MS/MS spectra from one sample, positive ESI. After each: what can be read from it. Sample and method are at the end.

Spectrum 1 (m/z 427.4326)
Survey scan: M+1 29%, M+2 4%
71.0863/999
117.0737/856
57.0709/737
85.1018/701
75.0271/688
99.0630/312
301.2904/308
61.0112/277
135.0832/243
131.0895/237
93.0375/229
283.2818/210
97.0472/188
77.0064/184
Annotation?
Small ions: 85.1018 C6H13+, 71.0863 C5H11+. Retention 620 s. Energy setting: 30.

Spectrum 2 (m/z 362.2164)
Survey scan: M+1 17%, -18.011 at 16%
123.0804/999 "C8H11O+"
97.0655/982 "C6H9O+"
136.0625/900
113.0603/694 "C6H9O2+"
115.0753/663 "C6H11O2+"
125.0595/625 "C7H9O2+"
125.9785/612
156.8875/603
165.9675/571
64.9123/511
Which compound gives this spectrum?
Ion formula probably C17H32NO7+. Confidence 0.74. Retention 620 s. Energy setting: 30.
Possible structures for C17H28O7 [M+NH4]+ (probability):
Monic acid A, CC(=CC(=O)O)CC1OCC(CC2OC2C(C)C(C)O)C(O)C1O: 0.20
C=C(C)C(=O)OCCOC(=O)CCC(=O)C(C)(C)OCC(C)(C)O: 0.05
[6-oxo-6-(2-prop-2-enoyloxyethoxy)hexyl] 6-hydroxyhexanoate, C=CC(=O)OCCOC(=O)CCCCCOC(=O)CCCCCO: 0.04
not listed: 0.71

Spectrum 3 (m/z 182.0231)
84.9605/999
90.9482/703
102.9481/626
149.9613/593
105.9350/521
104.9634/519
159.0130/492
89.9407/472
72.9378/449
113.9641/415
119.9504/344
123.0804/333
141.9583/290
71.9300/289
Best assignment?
Likely inorganic or metal-containing ion. Confidence 0.80. Retention 620 s. Energy setting: 30.

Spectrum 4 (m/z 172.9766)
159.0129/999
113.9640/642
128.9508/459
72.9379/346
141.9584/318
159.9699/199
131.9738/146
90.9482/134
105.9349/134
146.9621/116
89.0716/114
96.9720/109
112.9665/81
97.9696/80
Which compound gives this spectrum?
Likely inorganic or metal-containing ion. Confidence 0.80. Retention 621 s. Energy setting: 30.

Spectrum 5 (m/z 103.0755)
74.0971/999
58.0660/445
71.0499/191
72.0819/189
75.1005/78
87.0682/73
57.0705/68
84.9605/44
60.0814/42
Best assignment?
Ion formula probably C5H11O2+. Retention 621 s. Energy setting: 30.

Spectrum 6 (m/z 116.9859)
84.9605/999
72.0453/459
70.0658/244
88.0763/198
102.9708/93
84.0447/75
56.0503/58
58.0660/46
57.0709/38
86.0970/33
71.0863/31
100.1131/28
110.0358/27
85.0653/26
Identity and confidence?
Neutral losses: CH4O to 84.9605. Retention 622 s. Energy setting: 30.

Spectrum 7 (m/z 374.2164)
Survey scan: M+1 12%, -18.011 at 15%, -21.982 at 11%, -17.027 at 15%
169.0869/999 "C9H13O3+"
57.0705/527 "C4H9+"
58.0660/386
123.0817/376 "C8H11O+"
109.0647/361 "C7H9O+"
88.0763/354
113.0603/353 "C6H9O2+"
85.1018/300 "C6H13+"
99.0444/270 "C5H7O2+"
71.0863/254 "C5H11+"
97.0655/236 "C6H9O+"
101.0603/232 "C5H9O2+"
111.0444/220 "C6H7O2+"
115.0765/205 "C6H11O2+"
Identity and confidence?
The ion is C18H32NO7+. A better scan would help confirm this. Confidence 0.96. Retention 622 s. Energy setting: 30.

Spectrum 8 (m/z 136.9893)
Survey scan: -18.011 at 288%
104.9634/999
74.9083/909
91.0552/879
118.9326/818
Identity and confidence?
Likely inorganic or metal-containing ion. Confidence 0.65. Retention 622 s. Energy setting: 30.

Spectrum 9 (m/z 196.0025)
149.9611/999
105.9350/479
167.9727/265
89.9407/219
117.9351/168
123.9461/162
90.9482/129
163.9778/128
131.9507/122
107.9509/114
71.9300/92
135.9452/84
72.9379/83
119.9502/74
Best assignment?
Likely inorganic or metal-containing ion. Confidence 0.80. Retention 622 s. Energy setting: 30.

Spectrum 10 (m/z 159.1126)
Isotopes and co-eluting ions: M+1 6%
72.0452/999 "C3H6NO+"
114.0555/448 "C5H8NO2+"
159.1120/276 "C7H15N2O2+ precursor"
72.9379/58
84.9604/55
127.9792/42
145.9907/38
70.0295/33
131.9743/31
90.9483/23
113.0603/22
What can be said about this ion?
[M+H]+ of C7H14N2O2; best candidate, uncertain: N,N-dimethylmorpholine-4-carboxamide, CN(C)C(=O)N1CCOCC1. Confidence 0.55. Retention 623 s. Energy setting: 30.
Possible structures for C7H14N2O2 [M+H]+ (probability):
N,N-dimethylmorpholine-4-carboxamide, CN(C)C(=O)N1CCOCC1: 0.55
not listed: 0.45

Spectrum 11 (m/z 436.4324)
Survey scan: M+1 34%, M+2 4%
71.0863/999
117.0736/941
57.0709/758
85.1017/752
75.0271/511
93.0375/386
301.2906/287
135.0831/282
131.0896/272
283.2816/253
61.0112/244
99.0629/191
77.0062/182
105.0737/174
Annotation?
Small ions: 85.1017 C6H13+, 71.0863 C5H11+. Retention 623 s. Energy setting: 30.

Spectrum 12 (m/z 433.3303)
71.0863/999 "C5H11+"
149.0232/840 "C8H5O3+"
85.1018/782 "C6H13+"
57.0709/694 "C4H9+"
89.0605/137
97.0655/113 "C6H9O+"
99.0444/106 "C5H7O2+"
101.0603/93 "C5H9O2+"
133.0866/90
123.0804/72 "C8H11O+"
169.0850/67
157.0852/63
92.9670/54
160.0585/51
Identity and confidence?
Ion C27H45O4+, likely [M+H]+ of C27H44O4; structure open. Class: Benzene and substituted derivatives. Confidence 0.90. Retention 623 s. Energy setting: 30.
Possible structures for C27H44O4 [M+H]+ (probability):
CC(C)CCCCCCCOC(=O)c1ccccc1C(=O)OCCCCCCC(C)C: 0.14
2-O-decyl 1-O-nonyl benzene-1,2-dicarboxylate, CCCCCCCCCCOC(=O)c1ccccc1C(=O)OCCCCCCCCC: 0.09
not listed: 0.77

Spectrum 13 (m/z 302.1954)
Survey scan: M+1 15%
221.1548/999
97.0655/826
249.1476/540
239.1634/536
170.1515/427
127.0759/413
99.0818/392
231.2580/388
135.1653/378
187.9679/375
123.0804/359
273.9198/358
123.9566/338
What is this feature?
The ion is C15H28NO5+. Retention 624 s. Energy setting: 30.

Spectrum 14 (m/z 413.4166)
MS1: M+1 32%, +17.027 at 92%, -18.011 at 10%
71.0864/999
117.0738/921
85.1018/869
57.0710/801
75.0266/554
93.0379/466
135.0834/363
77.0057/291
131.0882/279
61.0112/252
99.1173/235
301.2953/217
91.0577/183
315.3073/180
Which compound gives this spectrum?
Small ions: 99.1173 C7H15+, 85.1018 C6H13+, 71.0864 C5H11+. Retention 624 s. Energy setting: 30.

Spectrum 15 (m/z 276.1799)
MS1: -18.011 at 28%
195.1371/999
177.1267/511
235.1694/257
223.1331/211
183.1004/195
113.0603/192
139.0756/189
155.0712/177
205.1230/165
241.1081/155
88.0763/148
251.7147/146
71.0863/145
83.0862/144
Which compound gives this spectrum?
Ion C13H26NO5+, likely [M+NH4]+ of C13H22O5; structure open. Retention 624 s. Energy setting: 30.

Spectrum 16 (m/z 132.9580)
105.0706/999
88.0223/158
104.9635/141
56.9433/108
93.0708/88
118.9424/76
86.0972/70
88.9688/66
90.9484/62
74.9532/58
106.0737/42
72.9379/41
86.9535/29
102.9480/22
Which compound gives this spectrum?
Not annotated. The spectrum may be mixed. Retention 625 s. Energy setting: 30.

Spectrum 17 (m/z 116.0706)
84.9604/999
70.0662/604 "C4H8N+"
88.0762/461 "C4H10NO+"
72.0451/318 "C3H6NO+"
116.0711/296 "C5H10NO2+ precursor"
84.0448/224 "C4H6NO+"
56.0507/147
102.9708/101
71.0863/81
55.0552/40 "C4H7+"
93.0938/31
Best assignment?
Ion C5H10NO2+, likely [M+H]+ of C5H9NO2; structure open. A better scan would help confirm this. Confidence 0.72. Retention 625 s. Energy setting: 30.

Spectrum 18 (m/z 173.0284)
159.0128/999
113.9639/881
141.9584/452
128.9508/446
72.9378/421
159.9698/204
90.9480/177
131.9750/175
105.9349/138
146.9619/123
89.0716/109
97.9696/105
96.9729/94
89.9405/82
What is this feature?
Likely inorganic or metal-containing ion. Confidence 0.80. Retention 625 s. Energy setting: 30.

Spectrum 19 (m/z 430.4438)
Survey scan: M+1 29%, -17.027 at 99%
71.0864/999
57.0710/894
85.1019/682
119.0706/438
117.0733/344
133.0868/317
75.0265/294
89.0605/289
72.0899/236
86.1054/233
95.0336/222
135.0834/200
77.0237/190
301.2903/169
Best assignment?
Small ions: 133.0868 C6H13O3+, 119.0706 C5H11O3+, 89.0605 C4H9O2+, 85.1019 C6H13+, 77.0237 C2H5O3+, 71.0864 C5H11+. Retention 625 s. Energy setting: 30.

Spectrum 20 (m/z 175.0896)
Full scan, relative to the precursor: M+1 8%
88.0223/999 "C3H6NS+"
130.0327/869 "C5H8NOS+"
175.0897/126 "C7H15N2OS+ precursor"
114.9561/124
117.9801/115
115.9642/74
116.9719/70
113.9640/54
98.9602/42
132.9674/41
161.0088/40
161.9691/38
84.9606/31
72.9380/28
Identity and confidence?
Ion C7H15N2OS+, likely [M+H]+ of C7H14N2OS; structure open. Confidence 0.89. Retention 625 s. Energy setting: 30.
Possible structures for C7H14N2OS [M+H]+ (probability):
N,N-dimethylmorpholine-4-carbothioamide, CN(C)C(=S)N1CCOCC1: 0.37
not listed: 0.63

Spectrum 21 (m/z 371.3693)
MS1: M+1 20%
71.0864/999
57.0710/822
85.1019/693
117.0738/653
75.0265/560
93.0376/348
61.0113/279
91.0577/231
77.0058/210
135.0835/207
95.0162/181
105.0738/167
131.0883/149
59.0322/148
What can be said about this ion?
Small ions: 85.1019 C6H13+, 71.0864 C5H11+. Retention 626 s. Energy setting: 30.

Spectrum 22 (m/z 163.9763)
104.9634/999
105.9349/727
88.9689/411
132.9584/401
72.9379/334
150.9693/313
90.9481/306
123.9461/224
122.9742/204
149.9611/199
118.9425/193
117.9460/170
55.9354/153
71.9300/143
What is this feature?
Likely inorganic or metal-containing ion. Confidence 0.80. Retention 626 s. Energy setting: 30.

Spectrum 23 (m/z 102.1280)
102.1286/999 "C6H16N+ precursor"
74.0972/161 "C4H12N+"
58.0660/67 "C3H8N+"
72.0817/23 "C4H10N+"
57.0706/15 "C4H9+"
71.0499/12
87.0682/9
55.0552/7 "C4H7+"
85.0289/5
What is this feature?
Likely Triethylamine, CCN(CC)CC (C6H15N, [M+H]+). Class: Organonitrogen compounds. Confidence 0.77. Retention 627 s. Energy setting: 30.
Possible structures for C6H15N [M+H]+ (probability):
Triethylamine, CCN(CC)CC: 0.77
not listed: 0.23

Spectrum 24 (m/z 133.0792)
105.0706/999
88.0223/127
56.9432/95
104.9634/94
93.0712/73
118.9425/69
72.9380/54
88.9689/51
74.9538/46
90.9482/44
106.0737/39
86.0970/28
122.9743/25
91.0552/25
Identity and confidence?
Ion formula probably C5H13N2S+. Much of the strong signal is not assigned to this ion. Retention 627 s. Energy setting: 30.

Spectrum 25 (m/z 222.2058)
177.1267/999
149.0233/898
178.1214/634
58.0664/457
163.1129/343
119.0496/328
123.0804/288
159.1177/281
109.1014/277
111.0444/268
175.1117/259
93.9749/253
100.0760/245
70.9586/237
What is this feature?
Unassigned. Retention 627 s. Energy setting: 30.

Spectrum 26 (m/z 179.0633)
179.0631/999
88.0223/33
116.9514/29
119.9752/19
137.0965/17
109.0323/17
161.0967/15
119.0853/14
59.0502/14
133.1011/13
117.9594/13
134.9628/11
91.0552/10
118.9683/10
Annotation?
Likely inorganic or metal-containing ion. A better scan would help confirm this. Confidence 0.78. Retention 627 s. Energy setting: 30.

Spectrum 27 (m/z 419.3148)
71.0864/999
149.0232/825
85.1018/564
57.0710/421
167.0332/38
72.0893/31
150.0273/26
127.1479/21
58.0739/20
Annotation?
Small ions: 85.1018 C6H13+, 71.0864 C5H11+. Retention 628 s. Energy setting: 30.

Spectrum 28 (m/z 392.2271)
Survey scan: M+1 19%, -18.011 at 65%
149.0228/999
97.0650/564 "C6H9O+"
99.0453/342 "C5H7O2+"
131.0711/333 "C6H11O3+"
109.0658/327 "C7H9O+"
101.0603/271 "C5H9O2+"
115.0765/264 "C6H11O2+"
169.0871/228 "C9H13O3+"
113.0603/213 "C6H9O2+"
123.0817/205 "C8H11O+"
137.0965/135 "C9H13O+"
121.1024/115 "C9H13+"
88.0771/113
55.0556/111
Identity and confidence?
Ion C18H34NO8+, likely [M+NH4]+ of C18H30O8; structure open. Confidence 0.78. Retention 629 s. Energy setting: 30.

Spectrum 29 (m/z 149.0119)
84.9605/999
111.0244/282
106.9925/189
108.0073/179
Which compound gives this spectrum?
Likely inorganic or metal-containing ion. A better scan would help confirm this. Confidence 0.78. Retention 629 s. Energy setting: 30.

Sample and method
Source: Homo sapiens
Mass spectrometer: Agilent 6545 QTOF
Genotype: KDM2B knockdown (shKDM2B)
Material: breast cancer cells
Extract: 80% methanol
Strain: MDA-MB-231
This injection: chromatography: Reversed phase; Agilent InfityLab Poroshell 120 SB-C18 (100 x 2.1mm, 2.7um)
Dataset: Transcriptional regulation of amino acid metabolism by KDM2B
